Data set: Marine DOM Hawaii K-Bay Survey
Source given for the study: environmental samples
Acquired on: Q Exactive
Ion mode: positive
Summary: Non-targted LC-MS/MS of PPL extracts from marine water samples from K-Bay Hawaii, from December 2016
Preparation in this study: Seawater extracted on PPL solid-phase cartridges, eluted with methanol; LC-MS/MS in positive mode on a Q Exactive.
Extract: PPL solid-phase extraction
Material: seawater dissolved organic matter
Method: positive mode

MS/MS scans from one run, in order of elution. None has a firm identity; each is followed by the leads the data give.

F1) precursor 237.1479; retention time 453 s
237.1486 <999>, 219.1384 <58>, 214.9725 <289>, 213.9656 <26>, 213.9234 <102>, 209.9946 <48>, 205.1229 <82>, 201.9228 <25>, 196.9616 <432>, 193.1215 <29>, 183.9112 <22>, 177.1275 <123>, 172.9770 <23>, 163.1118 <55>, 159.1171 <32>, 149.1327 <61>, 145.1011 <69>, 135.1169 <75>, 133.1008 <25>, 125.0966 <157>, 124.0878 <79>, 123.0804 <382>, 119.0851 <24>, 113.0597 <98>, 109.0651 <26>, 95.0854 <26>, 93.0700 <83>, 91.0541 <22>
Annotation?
C14H21O3+; most likely C14H20O3 as [M+H]+. No structure assigned.
Annotated peaks: m/z 91.0541 C7H7+; m/z 93.0700 C7H9+; m/z 95.0854 C7H11+; m/z 109.0651 C7H9O+; m/z 113.0597 C6H9O2+; m/z 119.0851 C9H11+; m/z 123.0804 C8H11O+; m/z 125.0966 C8H13O+; m/z 133.1008 C10H13+; m/z 135.1169 C10H15+; m/z 145.1011 C11H13+ (loss of C3H8O3); m/z 149.1327 C11H17+ (loss of C3H4O3); m/z 159.1171 C12H15+ (loss of C2H6O3); m/z 163.1118 C11H15O+ (loss of C3H6O2); m/z 177.1275 C12H17O+ (loss of C2H4O2); m/z 193.1215 C12H17O2+ (loss of C2H4O); m/z 205.1229 C13H17O2+ (loss of CH4O); m/z 219.1384 C14H19O2+ (loss of H2O); m/z 237.1486 precursor

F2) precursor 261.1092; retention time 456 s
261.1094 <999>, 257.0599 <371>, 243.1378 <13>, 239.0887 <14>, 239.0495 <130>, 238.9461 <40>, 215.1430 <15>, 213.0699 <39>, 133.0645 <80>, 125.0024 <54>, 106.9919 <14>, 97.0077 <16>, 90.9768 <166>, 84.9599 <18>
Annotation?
Composition C13H18NaO4+; not identified further. This ion alone may not settle the call.

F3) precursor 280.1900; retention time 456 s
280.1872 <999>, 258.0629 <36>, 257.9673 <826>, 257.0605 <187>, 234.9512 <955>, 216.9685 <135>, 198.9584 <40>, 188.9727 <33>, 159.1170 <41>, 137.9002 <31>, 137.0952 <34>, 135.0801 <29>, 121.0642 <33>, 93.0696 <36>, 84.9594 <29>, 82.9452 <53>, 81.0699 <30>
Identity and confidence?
Likely inorganic or metal-containing ion.

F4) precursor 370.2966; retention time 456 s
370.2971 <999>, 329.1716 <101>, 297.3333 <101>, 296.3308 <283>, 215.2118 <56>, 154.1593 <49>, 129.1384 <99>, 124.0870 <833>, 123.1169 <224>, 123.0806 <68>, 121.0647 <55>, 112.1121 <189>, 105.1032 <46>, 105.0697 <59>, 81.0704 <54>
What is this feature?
Fragments with one fitting formula: 154.1593 C10H20N+, 129.1384 C7H17N2+, 124.0870 C6H10N3+, 123.1169 C9H15+, 123.0806 C8H11O+, 112.1121 C7H14N+, 105.0697 C8H9+, 81.0704 C6H9+.

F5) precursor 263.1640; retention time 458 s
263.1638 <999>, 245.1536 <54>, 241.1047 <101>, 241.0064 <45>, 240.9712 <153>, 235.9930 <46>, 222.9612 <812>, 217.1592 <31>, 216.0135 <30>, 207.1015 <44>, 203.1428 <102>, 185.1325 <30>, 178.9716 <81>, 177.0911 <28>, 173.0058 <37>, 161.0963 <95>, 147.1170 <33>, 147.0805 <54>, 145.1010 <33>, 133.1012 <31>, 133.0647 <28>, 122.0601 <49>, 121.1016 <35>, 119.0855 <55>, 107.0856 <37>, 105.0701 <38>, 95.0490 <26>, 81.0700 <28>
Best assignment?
Composition C16H23O3+; not identified further. This scan alone may not settle the call.

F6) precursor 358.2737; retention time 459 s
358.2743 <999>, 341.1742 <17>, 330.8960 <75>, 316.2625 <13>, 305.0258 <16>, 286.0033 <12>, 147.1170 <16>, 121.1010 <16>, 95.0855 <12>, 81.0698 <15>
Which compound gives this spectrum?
Mass differences fit C2H2O to 316.2625. Fragments with one fitting formula: 147.1170 C11H15+, 121.1010 C9H13+, 95.0855 C7H11+, 81.0698 C6H9+.

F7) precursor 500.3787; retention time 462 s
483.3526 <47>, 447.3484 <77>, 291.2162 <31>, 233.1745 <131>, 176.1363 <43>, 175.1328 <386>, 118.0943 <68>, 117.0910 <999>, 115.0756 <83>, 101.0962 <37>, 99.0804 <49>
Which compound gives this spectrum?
Likely PPG (8), CC(O)COC(C)COC(C)COC(C)COC(C)COC(C)COC(C)COC(C)CO (C24H50O9, [M+NH4]+). Class: Organooxygen compounds.
Annotated peaks: m/z 99.0804 C6H11O+; m/z 115.0756 C6H11O2+; m/z 117.0910 C6H13O2+; m/z 175.1328 C9H19O3+; m/z 233.1745 C12H25O4+; m/z 483.3526 C24H51O9+ (loss of NH3)
Structure candidates for C24H50O9 [M+NH4]+, most likely first: PPG (8), CC(O)COC(C)COC(C)COC(C)COC(C)COC(C)COC(C)COC(C)CO (77%); OCCCOCCCOCCCOCCCOCCCOCCCOCCCOCCCO (5%); CC(O)COC(C)COC(C)COC(C)COCC(C)OCC(C)OCC(C)OCC(C)O (4%); not listed (14%)

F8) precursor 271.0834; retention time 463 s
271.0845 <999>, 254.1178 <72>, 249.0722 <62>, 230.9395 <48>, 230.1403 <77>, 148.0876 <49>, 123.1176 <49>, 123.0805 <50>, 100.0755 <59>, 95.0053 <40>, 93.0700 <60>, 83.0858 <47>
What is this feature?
Composition C16H12N2NaO+; not identified further. This ion alone may not settle the call.

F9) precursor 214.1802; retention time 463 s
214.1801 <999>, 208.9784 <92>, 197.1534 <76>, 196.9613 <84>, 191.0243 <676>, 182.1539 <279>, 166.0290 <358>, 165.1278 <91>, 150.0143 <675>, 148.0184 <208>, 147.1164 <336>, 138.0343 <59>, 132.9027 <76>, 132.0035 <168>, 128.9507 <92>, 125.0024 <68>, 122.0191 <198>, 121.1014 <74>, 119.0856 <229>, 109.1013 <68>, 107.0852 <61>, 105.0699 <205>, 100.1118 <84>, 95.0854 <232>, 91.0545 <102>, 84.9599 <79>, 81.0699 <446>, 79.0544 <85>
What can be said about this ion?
C12H24NO2+; most likely C12H23NO2 as [M+H]+. No structure assigned.

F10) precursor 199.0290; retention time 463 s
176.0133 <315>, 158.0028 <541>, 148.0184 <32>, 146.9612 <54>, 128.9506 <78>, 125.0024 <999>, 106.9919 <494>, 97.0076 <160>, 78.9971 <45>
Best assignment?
Likely inorganic or metal-containing ion. This scan alone may not settle the call.

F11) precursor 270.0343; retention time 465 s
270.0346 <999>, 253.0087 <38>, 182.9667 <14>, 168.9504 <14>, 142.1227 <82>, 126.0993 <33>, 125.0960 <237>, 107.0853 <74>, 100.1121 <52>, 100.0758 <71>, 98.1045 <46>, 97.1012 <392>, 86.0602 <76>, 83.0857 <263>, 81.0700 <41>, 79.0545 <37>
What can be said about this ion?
Candidate ion formulas, none certain: C12H13ClNO2S+ (score 0.57, explains 74%). Top candidate: [M+H]+ of C12H12ClNO2S. Assuming C12H13ClNO2S+: peaks explained: 253.0087 C12H10ClO2S+, 107.0853 C8H11+, 100.0758 C5H10NO+, 86.0602 C4H8NO+, 83.0857 C6H11+, 81.0700 C6H9+, 79.0545 C6H7+.

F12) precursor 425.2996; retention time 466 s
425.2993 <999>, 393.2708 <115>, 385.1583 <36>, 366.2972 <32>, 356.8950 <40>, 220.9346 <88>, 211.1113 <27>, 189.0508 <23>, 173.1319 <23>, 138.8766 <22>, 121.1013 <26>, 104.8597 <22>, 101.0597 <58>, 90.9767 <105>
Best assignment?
Fragments with one fitting formula: 173.1319 C13H17+, 121.1013 C9H13+, 101.0597 C5H9O2+.

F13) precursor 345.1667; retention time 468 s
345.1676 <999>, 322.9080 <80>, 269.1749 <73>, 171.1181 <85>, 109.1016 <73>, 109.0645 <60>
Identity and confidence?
Ion formula probably C18H26NaO5+.
Annotated peaks: m/z 109.0645 C7H9O+; m/z 109.1016 C8H13+; m/z 269.1749 C15H25O4+ (loss of C3HNaO); m/z 345.1676 precursor
Structure candidates for C18H26O5 [M+Na]+, most likely first: rezishanone D, CC=CCCC(=O)C1=C(O)C2(C)C(=O)C(C)(O)C1CC2OCC (26%); COc1cc(OC)cc(C(=O)CCCC2OCC(C)(C)CO2)c1 (4%); COc1cccc(C(=O)CCCC2OCC(C)(C)CO2)c1OC (3%); COc1ccc(OC)c(C(=O)CCCC2OCC(C)(C)CO2)c1 (3%); not listed (64%)

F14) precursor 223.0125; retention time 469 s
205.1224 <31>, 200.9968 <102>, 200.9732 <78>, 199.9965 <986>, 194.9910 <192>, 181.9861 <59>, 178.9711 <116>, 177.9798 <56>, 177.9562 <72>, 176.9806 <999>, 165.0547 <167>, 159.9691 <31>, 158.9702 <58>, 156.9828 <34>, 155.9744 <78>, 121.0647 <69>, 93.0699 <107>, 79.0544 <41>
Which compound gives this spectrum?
Likely metal adduct ion.

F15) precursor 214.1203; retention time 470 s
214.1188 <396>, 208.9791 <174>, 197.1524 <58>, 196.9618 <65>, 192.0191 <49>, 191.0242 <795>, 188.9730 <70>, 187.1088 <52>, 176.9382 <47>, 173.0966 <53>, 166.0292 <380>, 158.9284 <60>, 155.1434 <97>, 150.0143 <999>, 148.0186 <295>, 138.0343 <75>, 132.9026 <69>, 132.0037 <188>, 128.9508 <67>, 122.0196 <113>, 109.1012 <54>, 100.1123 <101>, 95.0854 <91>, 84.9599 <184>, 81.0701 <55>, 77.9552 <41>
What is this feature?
Composition C12H17NNaO+; not identified further. This ion alone may not settle the call. Much of the strong signal is not assigned to this ion.

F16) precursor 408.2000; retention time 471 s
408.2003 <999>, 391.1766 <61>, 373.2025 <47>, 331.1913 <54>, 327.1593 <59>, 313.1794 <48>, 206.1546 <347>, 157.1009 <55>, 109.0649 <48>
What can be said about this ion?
Candidate ion formulas, none certain: C16H35NNaO7S+ (score 0.60, explains 90%); C21H30NO7+ (score 0.39, explains 90%). Top candidate: [M+Na]+ of C16H35NO7S. Assuming C16H35NNaO7S+: main product ions: 391.1766 C16H32NaO7S+, 331.1913 C15H32NaO4S+, 313.1794 C15H30NaO3S+, 206.1546 C13H20NO+, 157.1009 C12H13+, 109.0649 C7H9O+.

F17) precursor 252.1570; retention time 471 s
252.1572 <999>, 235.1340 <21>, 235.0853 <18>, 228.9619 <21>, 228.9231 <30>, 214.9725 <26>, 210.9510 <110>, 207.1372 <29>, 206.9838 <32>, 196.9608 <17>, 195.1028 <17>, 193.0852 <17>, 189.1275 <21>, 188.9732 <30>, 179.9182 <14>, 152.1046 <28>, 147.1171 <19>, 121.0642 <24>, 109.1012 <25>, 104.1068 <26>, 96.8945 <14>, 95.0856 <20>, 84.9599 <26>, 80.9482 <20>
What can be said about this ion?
Composition C12H23NNaO3+; not identified further. This ion alone may not settle the call.

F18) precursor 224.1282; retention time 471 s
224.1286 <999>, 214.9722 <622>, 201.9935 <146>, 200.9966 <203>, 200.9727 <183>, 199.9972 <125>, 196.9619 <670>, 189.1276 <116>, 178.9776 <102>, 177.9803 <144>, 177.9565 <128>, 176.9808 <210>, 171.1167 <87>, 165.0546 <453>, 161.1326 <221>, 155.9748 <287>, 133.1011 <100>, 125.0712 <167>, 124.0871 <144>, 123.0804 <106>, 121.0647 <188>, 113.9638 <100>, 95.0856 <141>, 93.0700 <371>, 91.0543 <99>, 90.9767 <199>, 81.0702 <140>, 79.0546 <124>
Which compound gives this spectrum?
Ion formula probably C12H18NO3+. Much of the strong signal is not assigned to this ion.

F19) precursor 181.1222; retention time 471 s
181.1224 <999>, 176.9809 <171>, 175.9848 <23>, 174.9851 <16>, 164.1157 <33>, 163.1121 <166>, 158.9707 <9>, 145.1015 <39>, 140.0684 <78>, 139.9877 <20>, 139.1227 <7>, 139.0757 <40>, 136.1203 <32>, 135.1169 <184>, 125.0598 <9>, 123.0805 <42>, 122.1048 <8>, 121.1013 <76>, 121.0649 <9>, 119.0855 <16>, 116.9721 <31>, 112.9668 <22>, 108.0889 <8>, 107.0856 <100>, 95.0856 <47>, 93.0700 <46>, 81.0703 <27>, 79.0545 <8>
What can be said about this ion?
Likely Dihydroactinidiolide, CC1(C)CCCC2(C)OC(=O)C=C12 (C11H16O2, [M+H]+).
Annotated peaks: m/z 79.0545 C6H7+; m/z 81.0703 C6H9+; m/z 93.0700 C7H9+ (loss of C4H8O2); m/z 95.0856 C7H11+ (loss of C4H6O2); m/z 107.0856 C8H11+ (loss of C3H6O2); m/z 119.0855 C9H11+ (loss of C2H6O2); m/z 121.0649 C8H9O+ (loss of C3H8O); m/z 121.1013 C9H13+ (loss of C2H4O2); m/z 123.0805 C8H11O+ (loss of C3H6O); m/z 125.0598 C7H9O2+ (loss of C4H8); m/z 135.1169 C10H15+ (loss of CH2O2); m/z 139.0757 C8H11O2+ (loss of C3H6); m/z 145.1015 C11H13+ (loss of 2 H2O); m/z 163.1121 C11H15O+ (loss of H2O); m/z 181.1224 precursor
Structure candidates for C11H16O2 [M+H]+, most likely first: Dihydroactinidiolide, CC1(C)CCCC2(C)OC(=O)C=C12 (84%); not listed (16%)
